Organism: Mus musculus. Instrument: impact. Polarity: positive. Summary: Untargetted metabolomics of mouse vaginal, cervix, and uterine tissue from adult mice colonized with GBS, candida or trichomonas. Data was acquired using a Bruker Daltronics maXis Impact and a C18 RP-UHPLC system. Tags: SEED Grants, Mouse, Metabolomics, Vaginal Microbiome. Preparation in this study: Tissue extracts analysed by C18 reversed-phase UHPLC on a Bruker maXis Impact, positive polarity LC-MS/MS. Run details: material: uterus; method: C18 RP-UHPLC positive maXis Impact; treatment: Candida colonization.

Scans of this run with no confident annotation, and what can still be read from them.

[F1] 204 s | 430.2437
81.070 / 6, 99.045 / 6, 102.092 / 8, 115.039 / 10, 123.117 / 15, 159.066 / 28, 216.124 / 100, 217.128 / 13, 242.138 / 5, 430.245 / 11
Likely COC(=O)CCC(=O)OCCN1C(C)(C)CC(OC(=O)CCC(=O)OC)CC1(C)C (C21H35NO8, [M+H]+). Likely class: Carboxylic acids and derivatives.
Chance of each structure for C21H35NO8 [M+H]+: COC(=O)CCC(=O)OCCN1C(C)(C)CC(OC(=O)CCC(=O)OC)CC1(C)C: 0.78; something else: 0.22
Fragment ions: 430.245: C21H36NO8+ (precursor); 242.138: C12H20NO4+; 216.124: C10H18NO4+; 159.066: C7H11O4+ (piece *CCOC(=O)CCC(=O)OC); 123.117: C9H15+; 115.039: C5H7O3+ (piece *C(=O)CCC(=O)OC); 102.092: C5H12NO+; 99.045: C5H7O2+; 81.070: C6H9+

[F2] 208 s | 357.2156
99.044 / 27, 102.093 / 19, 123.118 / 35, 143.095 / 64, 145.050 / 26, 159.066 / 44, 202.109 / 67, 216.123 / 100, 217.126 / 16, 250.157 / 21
Likely magnesium adduct ion: MgC17H34N2O2Cl+.

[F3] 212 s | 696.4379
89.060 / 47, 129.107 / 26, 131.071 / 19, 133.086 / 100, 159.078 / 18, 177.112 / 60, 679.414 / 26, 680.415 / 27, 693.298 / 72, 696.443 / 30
Likely HO-PEG15-OH, OCCOCCOCCOCCOCCOCCOCCOCCOCCOCCOCCOCCOCCOCCOCCO (C30H62O16, [M+NH4]+).
Chance of each structure for C30H62O16 [M+NH4]+: HO-PEG15-OH, OCCOCCOCCOCCOCCOCCOCCOCCOCCOCCOCCOCCOCCOCCOCCO: 0.79; something else: 0.21
Fragment ions: 696.443: C30H66NO16+ (precursor); 679.414: C30H63O16+ (loss of NH3); 177.112: C8H17O4+ (piece *CCOCCOCCOCCO); 133.086: C6H13O3+ (piece *CCOCCOCCO); 131.071: C6H11O3+; 89.060: C4H9O2+ (piece *CCOCCO)

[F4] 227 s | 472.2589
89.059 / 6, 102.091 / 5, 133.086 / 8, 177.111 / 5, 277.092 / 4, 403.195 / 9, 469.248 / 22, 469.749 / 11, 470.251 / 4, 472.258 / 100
Fragments with one fitting formula: 102.091 C5H12NO+, 89.059 C4H9O2+. Commonly read as 89.059 (polyethylene glycol unit), though other structures fit. Formula: undetermined. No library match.

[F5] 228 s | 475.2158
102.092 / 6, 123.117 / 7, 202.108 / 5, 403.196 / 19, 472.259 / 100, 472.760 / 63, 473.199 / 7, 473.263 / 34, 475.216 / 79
Fragments with one fitting formula: 123.117 C9H15+, 102.092 C5H12NO+. Formula: undetermined. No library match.

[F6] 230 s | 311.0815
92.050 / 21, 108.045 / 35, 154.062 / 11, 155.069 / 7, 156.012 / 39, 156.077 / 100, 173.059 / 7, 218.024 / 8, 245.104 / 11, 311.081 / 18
Likely Sulfadimethoxine, COc1cc(NS(=O)(=O)c2ccc(N)cc2)nc(OC)n1 (C12H14N4O4S, [M+H]+).
Chance of each structure for C12H14N4O4S [M+H]+: Sulfadimethoxine, COc1cc(NS(=O)(=O)c2ccc(N)cc2)nc(OC)n1: 0.79; sulphamoprine, COc1cc(OC)nc(NS(=O)(=O)c2ccc(N)cc2)n1: 0.09; Sulfadoxine, COc1ncnc(NS(=O)(=O)c2ccc(N)cc2)c1OC: 0.05; something else: 0.07
Fragment ions: 311.081: C12H15N4O4S+ (precursor); 245.104: C12H13N4O2+ (loss of H2O2S); 218.024: C6H8N3O4S+ (piece *S(=O)(=O)Nc1cc(OC)nc(OC)n1); 156.077: C6H10N3O2+ (piece *Nc1cc(OC)nc(OC)n1); 156.012: C6H6NO2S+ (piece *S(=O)(=O)c1ccc(N)cc1); 154.062: C6H8N3O2+ (piece *Nc1cc(OC)nc(OC)n1); 108.045: C6H6NO+; 92.050: C6H6N+ (piece *c1ccc(N)cc1)

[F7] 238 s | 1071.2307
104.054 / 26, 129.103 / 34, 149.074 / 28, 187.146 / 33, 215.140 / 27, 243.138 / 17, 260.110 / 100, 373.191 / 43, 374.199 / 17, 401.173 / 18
Fragments with one fitting formula: 129.103 C6H13N2O+. Formula: undetermined. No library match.

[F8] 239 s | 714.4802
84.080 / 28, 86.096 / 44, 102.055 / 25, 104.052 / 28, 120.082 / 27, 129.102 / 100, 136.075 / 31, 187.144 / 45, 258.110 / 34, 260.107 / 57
Fragments with one fitting formula: 129.102 C6H13N2O+, 120.082 C8H10N+, 102.055 C4H8NO2+, 86.096 C5H12N+, 84.080 C5H10N+. Commonly read as 120.082 (phenylalanine immonium), 86.096 (leucine or isoleucine immonium), 84.080 (lysine or pipecolate immonium), though other structures fit. Formula: undetermined. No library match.
